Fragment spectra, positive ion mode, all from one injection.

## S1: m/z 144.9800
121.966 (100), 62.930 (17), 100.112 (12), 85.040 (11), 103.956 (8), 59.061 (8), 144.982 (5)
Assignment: Likely inorganic or metal-containing ion. This scan alone may not settle the call. Confidence 0.74. Eluted at 5.5 min.

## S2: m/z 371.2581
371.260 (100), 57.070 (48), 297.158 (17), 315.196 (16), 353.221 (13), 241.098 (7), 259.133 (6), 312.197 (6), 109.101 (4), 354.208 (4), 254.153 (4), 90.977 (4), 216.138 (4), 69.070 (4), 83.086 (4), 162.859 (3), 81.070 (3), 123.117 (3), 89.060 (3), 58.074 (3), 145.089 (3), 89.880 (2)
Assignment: Tentative composition C24H35O3+. Confidence 0.75. Eluted at 5.5 min.
Peaks: m/z 57.070 C4H9+; m/z 69.070 C5H9+; m/z 81.070 C6H9+; m/z 83.086 C6H11+; m/z 109.101 C8H13+; m/z 123.117 C9H15+; m/z 259.133 C16H19O3+; m/z 315.196 C20H27O3+; m/z 371.260 C24H35O3+ (precursor)

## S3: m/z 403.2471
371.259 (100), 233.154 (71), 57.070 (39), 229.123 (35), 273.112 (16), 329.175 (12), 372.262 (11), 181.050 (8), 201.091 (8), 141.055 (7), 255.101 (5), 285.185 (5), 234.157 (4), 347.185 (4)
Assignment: Tentative composition C24H35O5+. Confidence 0.61. Eluted at 5.3 min.
Peaks: m/z 57.070 C4H9+; m/z 141.055 C7H9O3+; m/z 181.050 C9H9O4+; m/z 201.091 C13H13O2+; m/z 229.123 C15H17O2+; m/z 233.154 C15H21O2+; m/z 273.112 C16H17O4+; m/z 285.185 C19H25O2+; m/z 329.175 C20H25O4+; m/z 347.185 C20H27O5+

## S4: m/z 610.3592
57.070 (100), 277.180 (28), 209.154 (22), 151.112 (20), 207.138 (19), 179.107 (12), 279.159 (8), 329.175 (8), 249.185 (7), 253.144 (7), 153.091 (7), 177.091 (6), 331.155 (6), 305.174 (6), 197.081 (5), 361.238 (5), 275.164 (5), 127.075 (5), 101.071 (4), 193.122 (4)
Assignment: C32H52NO10+; most likely C32H48O10 as [M+NH4]+. No structure assigned. Confidence 0.83. Eluted at 5.4 min.
Peaks: m/z 57.070 C4H9+; m/z 127.075 C7H11O2+; m/z 151.112 C10H15O+; m/z 153.091 C9H13O2+; m/z 177.091 C11H13O2+; m/z 179.107 C11H15O2+; m/z 193.122 C12H17O2+; m/z 197.081 C10H13O4+; m/z 207.138 C13H19O2+; m/z 209.154 C13H21O2+; m/z 249.185 C16H25O2+; m/z 253.144 C14H21O4+; m/z 275.164 C17H23O3+; m/z 277.180 C17H25O3+; m/z 279.159 C16H23O4+; m/z 305.174 C18H25O4+; m/z 329.175 C20H25O4+; m/z 331.155 C19H23O5+; m/z 361.238 C22H33O4+

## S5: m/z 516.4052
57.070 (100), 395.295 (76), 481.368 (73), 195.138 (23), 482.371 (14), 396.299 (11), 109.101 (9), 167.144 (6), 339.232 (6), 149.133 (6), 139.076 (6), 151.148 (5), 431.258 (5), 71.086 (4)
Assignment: Tentative composition C32H54NO4+. Confidence 0.54. Eluted at 6.0 min.
Peaks: m/z 57.070 C4H9+; m/z 71.086 C5H11+; m/z 109.101 C8H13+; m/z 139.076 C8H11O2+; m/z 149.133 C11H17+; m/z 151.148 C11H19+; m/z 167.144 C11H19O+; m/z 195.138 C12H19O2+; m/z 481.368 C32H49O3+

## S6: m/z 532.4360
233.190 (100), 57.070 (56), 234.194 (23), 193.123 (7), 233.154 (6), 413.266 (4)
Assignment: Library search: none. Candidate ion formulas, none certain: C33H58NO4+ 0.61. Under C33H58NO4+: peaks explained: 233.190 C16H25O+, 233.154 C15H21O2+, 193.123 C12H17O2+, 57.070 C4H9+. Eluted at 5.8 min.

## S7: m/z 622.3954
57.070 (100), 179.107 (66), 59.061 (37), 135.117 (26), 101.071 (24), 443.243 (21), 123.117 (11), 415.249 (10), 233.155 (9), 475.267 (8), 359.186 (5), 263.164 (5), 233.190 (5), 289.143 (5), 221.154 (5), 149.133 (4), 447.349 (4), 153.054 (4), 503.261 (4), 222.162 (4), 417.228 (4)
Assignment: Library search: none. No formula scored well. Fragments with one fitting formula: 135.117 C10H15+, 123.117 C9H15+, 101.071 C4H9N2O+, 59.061 C2H7N2+, 57.070 C4H9+. Eluted at 5.5 min.

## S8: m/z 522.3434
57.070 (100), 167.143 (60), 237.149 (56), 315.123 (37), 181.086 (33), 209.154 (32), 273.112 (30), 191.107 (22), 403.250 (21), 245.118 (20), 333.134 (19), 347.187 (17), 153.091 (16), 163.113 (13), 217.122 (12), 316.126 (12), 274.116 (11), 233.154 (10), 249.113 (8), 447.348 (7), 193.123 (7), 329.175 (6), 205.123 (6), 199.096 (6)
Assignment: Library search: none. Candidate ion formulas, none certain: C29H48NO7+ 0.40. Fragments with one fitting formula: 163.113 C11H15O+, 57.070 C4H9+. Eluted at 5.4 min.

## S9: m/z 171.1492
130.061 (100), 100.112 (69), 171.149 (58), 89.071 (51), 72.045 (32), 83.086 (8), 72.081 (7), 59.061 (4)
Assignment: C9H19N2O+; most likely C9H18N2O as [M+H]+. No structure assigned. Confidence 0.92. Eluted at 5.9 min.
Peaks: m/z 59.061 C2H7N2+; m/z 72.045 C3H6NO+; m/z 72.081 C4H10N+; m/z 83.086 C6H11+; m/z 89.071 C3H9N2O+; m/z 100.112 C6H14N+; m/z 171.149 C9H19N2O+ (precursor)

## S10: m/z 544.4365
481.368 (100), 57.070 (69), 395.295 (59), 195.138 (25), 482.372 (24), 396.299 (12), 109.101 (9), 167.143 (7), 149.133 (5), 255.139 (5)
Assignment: Tentative composition C34H58NO4+. This scan alone may not settle the call. Confidence 0.66. Eluted at 6.0 min.
Peaks: m/z 57.070 C4H9+; m/z 109.101 C8H13+; m/z 149.133 C11H17+; m/z 167.143 C11H19O+; m/z 195.138 C12H19O2+; m/z 255.139 C17H19O2+; m/z 481.368 C32H49O3+

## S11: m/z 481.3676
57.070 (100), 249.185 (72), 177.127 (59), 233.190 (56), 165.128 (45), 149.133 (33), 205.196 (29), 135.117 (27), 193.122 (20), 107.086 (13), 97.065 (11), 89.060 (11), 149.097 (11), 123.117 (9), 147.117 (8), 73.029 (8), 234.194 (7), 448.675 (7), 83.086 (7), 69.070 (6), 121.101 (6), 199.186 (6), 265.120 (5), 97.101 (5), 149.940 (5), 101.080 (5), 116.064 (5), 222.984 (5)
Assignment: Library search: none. Candidate ion formulas, none certain: C32H49O3+ 0.74. Under C32H49O3+: fragments: 249.185 C16H25O2+, 233.190 C16H25O+, 205.196 C15H25+, 193.122 C12H17O2+, 177.127 C12H17O+, 165.128 C11H17O+, 149.133 C11H17+, 149.097 C10H13O+, 147.117 C11H15+, 135.117 C10H15+, 123.117 C9H15+, 121.101 C9H13+, 107.086 C8H11+, 97.101 C7H13+, 97.065 C6H9O+, 83.086 C6H11+, 73.029 C3H5O2+, 69.070 C5H9+, 57.070 C4H9+. Eluted at 6.2 min.

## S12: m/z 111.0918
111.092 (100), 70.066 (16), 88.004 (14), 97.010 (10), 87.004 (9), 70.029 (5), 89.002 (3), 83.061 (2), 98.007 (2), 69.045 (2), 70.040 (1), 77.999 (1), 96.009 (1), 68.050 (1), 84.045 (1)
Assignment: Ion formula C6H11N2+; adduct and structure open. This scan alone may not settle the call. Eluted at 6.0 min.

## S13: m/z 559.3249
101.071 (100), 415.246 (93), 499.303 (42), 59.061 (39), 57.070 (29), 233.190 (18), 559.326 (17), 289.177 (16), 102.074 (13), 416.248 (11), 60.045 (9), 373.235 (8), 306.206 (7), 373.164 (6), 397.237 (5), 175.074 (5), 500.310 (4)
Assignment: Tentative composition C30H48NaO8+. Confidence 0.63. Eluted at 5.5 min.
Ranked candidates for C30H48O8 [M+Na]+: Pladienolide B, CCC(O)C(C)C1OC1CC(C)C=CC=C(C)C1OC(=O)CC(O)CCC(C)(O)C(OC(C)=O)C=CC1C: 0.26; CCC(=O)C(C)C1OC1CC(C)(O)C=CC=C(C)CC(C)C=CC(OC(C)=O)C(C)(O)CCC(O)CC=O: 0.05; CCC(O)C(C)C1OC1C(O)C(C)C=CC=C(C)C1OC(=O)CC(O)CCC(C)C(OC(C)=O)C=CC1C: 0.04; something else: 0.65
Peaks: m/z 57.070 C4H9+; m/z 175.074 C9H12NaO2+; m/z 233.190 C16H25O+; m/z 289.177 C16H26NaO3+; m/z 373.164 C19H26NaO6+; m/z 397.237 C23H34NaO4+; m/z 499.303 C28H44NaO6+; m/z 559.326 C30H48NaO8+ (precursor)

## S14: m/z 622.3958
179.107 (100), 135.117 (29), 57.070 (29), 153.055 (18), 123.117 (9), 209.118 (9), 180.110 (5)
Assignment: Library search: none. Candidate ion formulas, none certain: C34H56NO9+ 0.43. Fragments with one fitting formula: 135.117 C10H15+, 123.117 C9H15+, 57.070 C4H9+. Eluted at 5.3 min.

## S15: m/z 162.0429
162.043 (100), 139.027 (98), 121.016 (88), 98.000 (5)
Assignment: Probably not a sample metabolite as such: calcium adduct ion, CaC2H10N4O2+. Confidence 0.67. Eluted at 6.2 min.

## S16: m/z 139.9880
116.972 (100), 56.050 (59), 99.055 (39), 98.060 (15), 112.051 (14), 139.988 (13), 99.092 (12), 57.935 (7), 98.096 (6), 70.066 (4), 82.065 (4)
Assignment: Likely inorganic or metal-containing ion. This scan alone may not settle the call. Confidence 0.78. Eluted at 6.2 min.

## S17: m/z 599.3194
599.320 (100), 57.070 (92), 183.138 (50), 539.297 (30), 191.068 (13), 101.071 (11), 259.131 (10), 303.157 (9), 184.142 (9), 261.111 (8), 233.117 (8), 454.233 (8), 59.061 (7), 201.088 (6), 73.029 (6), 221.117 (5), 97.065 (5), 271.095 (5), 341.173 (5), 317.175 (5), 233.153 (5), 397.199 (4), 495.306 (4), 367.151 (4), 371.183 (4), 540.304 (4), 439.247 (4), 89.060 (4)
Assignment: Tentatively Oleandrin, COC1CC(OC2CCC3(C)C(CCC4C3CCC3(C)C(C5=CC(=O)OC5)C(OC(C)=O)CC43O)C2)OC(C)C1O (C32H48O9, [M+Na]+). Confidence 0.56. Eluted at 5.3 min.
Ranked candidates for C32H48O9 [M+Na]+: Oleandrin, COC1CC(OC2CCC3(C)C(CCC4C3CCC3(C)C(C5=CC(=O)OC5)C(OC(C)=O)CC43O)C2)OC(C)C1O: 0.56; something else: 0.44
Peaks: m/z 57.070 C4H9+; m/z 73.029 C3H5O2+; m/z 97.065 C6H9O+; m/z 183.138 C11H19O2+; m/z 191.068 C9H12NaO3+; m/z 201.088 C11H14NaO2+; m/z 221.117 C13H17O3+; m/z 233.117 C14H17O3+; m/z 233.153 C15H21O2+; m/z 259.131 C14H20NaO3+; m/z 271.095 C14H16NaO4+; m/z 303.157 C16H24NaO4+; m/z 317.175 C19H25O4+; m/z 367.151 C20H24NaO5+; m/z 371.183 C20H28NaO5+; m/z 397.199 C22H30NaO5+; m/z 495.306 C29H44NaO5+; m/z 539.297 C30H44NaO7+; m/z 599.320 C32H48NaO9+ (precursor)

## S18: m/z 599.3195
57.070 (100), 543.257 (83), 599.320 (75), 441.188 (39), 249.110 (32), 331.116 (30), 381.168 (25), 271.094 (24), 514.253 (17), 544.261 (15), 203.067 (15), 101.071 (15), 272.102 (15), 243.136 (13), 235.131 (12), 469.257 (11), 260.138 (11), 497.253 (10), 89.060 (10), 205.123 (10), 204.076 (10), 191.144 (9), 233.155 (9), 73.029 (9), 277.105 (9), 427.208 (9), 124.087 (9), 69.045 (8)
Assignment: Tentative composition C32H48NaO9+. This ion alone may not settle the call. Confidence 0.74. Eluted at 5.5 min.
Peaks: m/z 57.070 C4H9+; m/z 73.029 C3H5O2+; m/z 191.144 C13H19O+; m/z 203.067 C10H12NaO3+; m/z 205.123 C13H17O2+; m/z 233.155 C15H21O2+; m/z 235.131 C12H20NaO3+; m/z 243.136 C14H20NaO2+; m/z 249.110 C12H18NaO4+; m/z 260.138 C14H21NaO3+•; m/z 271.094 C14H16NaO4+; m/z 272.102 C14H17NaO4+•; m/z 277.105 C13H18NaO5+; m/z 331.116 C16H20NaO6+; m/z 381.168 C21H26NaO5+; m/z 427.208 C23H32NaO6+; m/z 441.188 C23H30NaO7+; m/z 514.253 C27H39NaO8+•; m/z 543.257 C28H40NaO9+; m/z 599.320 C32H48NaO9+ (precursor)

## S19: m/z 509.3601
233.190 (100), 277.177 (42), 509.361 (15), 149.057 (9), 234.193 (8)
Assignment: Tentative composition C31H50NaO4+. Confidence 0.54. Eluted at 5.6 min.
Peaks: m/z 149.057 C7H10NaO2+; m/z 233.190 C16H25O+; m/z 277.177 C15H26NaO3+; m/z 509.361 C31H50NaO4+ (precursor)

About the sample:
Source given for the study: environmental samples
MS platform: Q Exactive
Study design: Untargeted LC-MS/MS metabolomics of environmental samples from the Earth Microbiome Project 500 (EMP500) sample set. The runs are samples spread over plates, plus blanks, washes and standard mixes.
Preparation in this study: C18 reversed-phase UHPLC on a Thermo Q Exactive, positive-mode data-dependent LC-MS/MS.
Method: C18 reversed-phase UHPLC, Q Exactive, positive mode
Title: EMP 500 Metabolomics
Tags: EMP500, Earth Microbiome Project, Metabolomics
